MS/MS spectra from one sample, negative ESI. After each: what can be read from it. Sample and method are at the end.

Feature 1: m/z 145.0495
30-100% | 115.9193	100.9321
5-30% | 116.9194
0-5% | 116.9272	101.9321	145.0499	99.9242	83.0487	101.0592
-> Reads as inorganic or metal-containing ion. The spectrum may be mixed. Retention 715 s. Energy setting: 21.5.

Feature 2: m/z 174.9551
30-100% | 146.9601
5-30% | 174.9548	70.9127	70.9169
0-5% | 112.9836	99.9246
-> Reads as inorganic or metal-containing ion. A better scan would help confirm this. Retention 687 s. Energy setting: 21.5.

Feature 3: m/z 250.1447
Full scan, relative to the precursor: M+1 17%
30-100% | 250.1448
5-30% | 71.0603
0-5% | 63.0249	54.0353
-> Reads as inorganic or metal-containing ion. A better scan would help confirm this. Retention 698 s. Energy setting: 21.5.

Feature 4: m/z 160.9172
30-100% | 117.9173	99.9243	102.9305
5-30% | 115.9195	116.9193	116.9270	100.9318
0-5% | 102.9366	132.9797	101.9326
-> Reads as inorganic or metal-containing ion. The spectrum may be mixed. Retention 714 s. Energy setting: 21.5.

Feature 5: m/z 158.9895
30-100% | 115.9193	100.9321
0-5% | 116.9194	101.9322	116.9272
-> Reads as inorganic or metal-containing ion. The spectrum may be mixed. Retention 687 s. Energy setting: 21.5.

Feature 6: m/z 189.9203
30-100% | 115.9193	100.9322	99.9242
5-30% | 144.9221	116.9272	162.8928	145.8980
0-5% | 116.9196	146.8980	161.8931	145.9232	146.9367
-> Reads as inorganic or metal-containing ion. Retention 686 s. Energy setting: 21.5.

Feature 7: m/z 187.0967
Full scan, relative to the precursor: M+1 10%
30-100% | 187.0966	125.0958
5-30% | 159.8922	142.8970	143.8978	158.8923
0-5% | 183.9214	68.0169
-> Reads as inorganic or metal-containing ion. A better scan would help confirm this. Retention 710 s. Energy setting: 21.5.

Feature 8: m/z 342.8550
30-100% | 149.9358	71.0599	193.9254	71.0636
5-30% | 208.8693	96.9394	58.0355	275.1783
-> Reads as inorganic or metal-containing ion. Retention 686 s. Energy setting: 21.5.

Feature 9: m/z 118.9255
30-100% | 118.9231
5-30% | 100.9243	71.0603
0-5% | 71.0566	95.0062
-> Reads as inorganic or metal-containing ion. A better scan would help confirm this. The spectrum may be mixed. Retention 713 s. Energy setting: 21.5.

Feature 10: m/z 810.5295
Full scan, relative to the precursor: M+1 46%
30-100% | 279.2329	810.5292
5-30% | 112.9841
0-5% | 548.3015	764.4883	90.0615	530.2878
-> Likely the lipid PS 38:4 (C44H78NO10P, [M-H]-). Retention 706 s. Energy setting: 21.5.
Fragment ions: 279.2329 = C18H31O2-; 810.5292 = C44H77NO10P- precursor

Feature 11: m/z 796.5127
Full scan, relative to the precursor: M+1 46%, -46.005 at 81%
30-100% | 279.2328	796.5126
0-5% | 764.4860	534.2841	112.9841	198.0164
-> Best ion formula, uncertain: C43H75NO10P-. This ion alone may not settle the call. Retention 686 s. Energy setting: 21.5.
Fragment ions: 279.2328 = C18H31O2-; 796.5126 = C43H75NO10P- precursor

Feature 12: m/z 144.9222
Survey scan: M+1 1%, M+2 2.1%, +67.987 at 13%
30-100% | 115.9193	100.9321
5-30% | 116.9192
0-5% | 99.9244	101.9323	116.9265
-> Reads as inorganic or metal-containing ion. Retention 687 s. Energy setting: 21.5.

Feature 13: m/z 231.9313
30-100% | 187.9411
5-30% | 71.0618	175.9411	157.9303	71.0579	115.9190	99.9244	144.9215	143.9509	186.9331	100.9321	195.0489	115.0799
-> Reads as inorganic or metal-containing ion. Retention 715 s. Energy setting: 21.5.

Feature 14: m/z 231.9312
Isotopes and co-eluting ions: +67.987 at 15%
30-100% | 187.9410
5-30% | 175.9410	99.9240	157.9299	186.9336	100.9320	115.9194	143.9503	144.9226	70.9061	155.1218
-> Reads as inorganic or metal-containing ion. Retention 687 s. Energy setting: 21.5.

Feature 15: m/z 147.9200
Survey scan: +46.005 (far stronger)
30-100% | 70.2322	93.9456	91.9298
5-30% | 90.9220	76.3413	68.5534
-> Reads as inorganic or metal-containing ion. A better scan would help confirm this. Retention 711 s. Energy setting: 21.5.

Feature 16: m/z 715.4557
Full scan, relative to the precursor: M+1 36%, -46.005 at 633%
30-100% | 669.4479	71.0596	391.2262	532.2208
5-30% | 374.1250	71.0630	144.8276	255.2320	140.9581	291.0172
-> Ion formula C38H68O10P-; adduct and structure open. A better scan would help confirm this. Retention 712 s. Energy setting: 21.5.

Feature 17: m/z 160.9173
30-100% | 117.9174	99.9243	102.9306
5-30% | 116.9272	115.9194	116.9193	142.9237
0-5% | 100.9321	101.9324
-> Reads as inorganic or metal-containing ion. The spectrum may be mixed. Retention 685 s. Energy setting: 21.5.

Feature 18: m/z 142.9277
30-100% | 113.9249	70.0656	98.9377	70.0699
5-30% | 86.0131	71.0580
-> Reads as inorganic or metal-containing ion. Retention 714 s. Energy setting: 21.5.

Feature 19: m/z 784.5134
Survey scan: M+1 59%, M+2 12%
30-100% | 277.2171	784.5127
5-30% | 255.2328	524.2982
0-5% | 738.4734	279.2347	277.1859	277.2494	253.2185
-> Likely the lipid PS 36:3 (C42H76NO10P, [M-H]-). Retention 709 s. Energy setting: 21.5.
Fragment ions: 255.2328 = C16H31O2-; 277.2171 = C18H29O2-; 524.2982 = C24H47NO9P-; 784.5127 = C42H75NO10P- precursor

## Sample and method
Sample origin: Solanum lycopersicum
Mass spectrometer: Thermo Q Exactive Plus Orbitrap
Method: C30 reversed phase, negative mode
Material: roots
Treatment: control (no waterlogging)
Strain: Moneymaker
Extract: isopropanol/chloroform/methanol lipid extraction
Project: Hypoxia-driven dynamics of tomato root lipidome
